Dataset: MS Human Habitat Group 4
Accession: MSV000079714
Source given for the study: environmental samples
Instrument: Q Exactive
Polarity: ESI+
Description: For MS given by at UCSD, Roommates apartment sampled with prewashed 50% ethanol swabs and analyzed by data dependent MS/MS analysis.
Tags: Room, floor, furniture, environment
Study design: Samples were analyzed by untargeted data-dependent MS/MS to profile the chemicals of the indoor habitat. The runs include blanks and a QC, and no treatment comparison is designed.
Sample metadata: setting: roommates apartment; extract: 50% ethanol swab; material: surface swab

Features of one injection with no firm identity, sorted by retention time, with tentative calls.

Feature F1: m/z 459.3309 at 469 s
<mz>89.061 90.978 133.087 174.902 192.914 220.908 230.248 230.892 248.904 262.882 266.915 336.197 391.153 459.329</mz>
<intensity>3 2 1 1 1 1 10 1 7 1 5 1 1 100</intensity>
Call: Composition C23H48NaO7+; not identified further. Another ion of the same compound would help confirm this.

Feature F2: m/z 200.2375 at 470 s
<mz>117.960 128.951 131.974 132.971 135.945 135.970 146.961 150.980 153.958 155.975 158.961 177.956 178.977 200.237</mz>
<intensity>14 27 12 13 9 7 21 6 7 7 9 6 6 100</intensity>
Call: Ion formula probably C13H30N+.

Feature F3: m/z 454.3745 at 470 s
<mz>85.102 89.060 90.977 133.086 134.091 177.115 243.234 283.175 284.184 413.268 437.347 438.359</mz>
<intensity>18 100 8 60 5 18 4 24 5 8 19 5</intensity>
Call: Tentatively CCCCCCCCCCCOCCOCCOCCOCCOCCOCCO or a related isomer (C23H48O7, [M+NH4]+).
Fragment ions: 437.347 = C23H49O7+ (loss of NH3) | 283.175 = C12H27O7+ | 177.115 = C11H15NO+• | 89.060 = C4H9O2+ | 85.102 = C6H13+
Possible structures for C23H48O7 [M+NH4]+ (probability): 65% CCCCCCCCCCCOCCOCCOCCOCCOCCOCCO | 35% none of these
